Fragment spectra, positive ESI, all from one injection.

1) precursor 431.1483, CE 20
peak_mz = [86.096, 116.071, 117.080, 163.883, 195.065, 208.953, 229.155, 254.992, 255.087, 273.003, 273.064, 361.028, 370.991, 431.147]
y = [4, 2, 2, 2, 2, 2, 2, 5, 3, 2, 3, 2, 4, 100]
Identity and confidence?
By mass alone: 116.071 C5H10NO2+, 86.096 C5H12N+. Possible markers: 86.096 (leucine or isoleucine immonium).

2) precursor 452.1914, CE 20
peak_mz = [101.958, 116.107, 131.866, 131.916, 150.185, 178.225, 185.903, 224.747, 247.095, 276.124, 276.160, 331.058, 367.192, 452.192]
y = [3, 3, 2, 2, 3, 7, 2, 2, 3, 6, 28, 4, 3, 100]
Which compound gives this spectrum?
Precursor loses C6H8O6 to 276.160. Ion formula probably C22H30NO9+. A better scan would help confirm this. Confidence 0.69.

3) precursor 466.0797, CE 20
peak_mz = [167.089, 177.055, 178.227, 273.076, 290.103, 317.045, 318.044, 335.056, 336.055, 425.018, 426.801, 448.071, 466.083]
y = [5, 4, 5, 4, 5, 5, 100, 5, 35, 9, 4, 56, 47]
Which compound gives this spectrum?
No annotation.

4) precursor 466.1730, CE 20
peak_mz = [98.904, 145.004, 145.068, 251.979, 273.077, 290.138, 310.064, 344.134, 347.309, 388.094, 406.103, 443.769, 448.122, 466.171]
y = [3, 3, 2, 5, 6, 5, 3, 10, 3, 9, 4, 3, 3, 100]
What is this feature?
Ion formula probably C22H28NO10+. A better scan would help confirm this.

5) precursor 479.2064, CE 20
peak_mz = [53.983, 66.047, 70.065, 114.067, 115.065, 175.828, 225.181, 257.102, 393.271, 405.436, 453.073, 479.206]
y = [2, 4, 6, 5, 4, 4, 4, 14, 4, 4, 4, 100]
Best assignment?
By mass alone: 114.067 C4H8N3O+, 70.065 C4H8N+. Possible markers: 70.065 (proline immonium).

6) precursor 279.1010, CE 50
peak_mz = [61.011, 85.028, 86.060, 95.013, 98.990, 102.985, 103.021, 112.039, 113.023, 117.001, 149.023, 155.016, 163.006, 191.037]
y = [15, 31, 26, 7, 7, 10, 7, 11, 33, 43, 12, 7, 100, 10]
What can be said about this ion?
Ion formula probably C10H19N2O5S+. Confidence 0.84.

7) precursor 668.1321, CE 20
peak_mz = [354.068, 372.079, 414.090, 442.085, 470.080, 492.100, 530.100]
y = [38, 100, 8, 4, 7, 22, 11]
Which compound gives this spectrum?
Precursor loses C6H8O6 to 492.100. Formula candidates: C25H34NO16S2+ (score 0.90, explains 95%).

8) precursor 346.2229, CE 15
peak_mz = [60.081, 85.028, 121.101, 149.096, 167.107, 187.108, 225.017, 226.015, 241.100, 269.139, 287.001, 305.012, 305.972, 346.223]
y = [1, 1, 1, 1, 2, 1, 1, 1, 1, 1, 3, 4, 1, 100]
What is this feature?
By mass alone: 121.101 C9H13+, 85.028 C4H5O2+, 60.081 C3H10N+. Possible markers: 85.028 (the acylcarnitine marker).

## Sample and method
Organism listed for the study: Homo sapiens
Title: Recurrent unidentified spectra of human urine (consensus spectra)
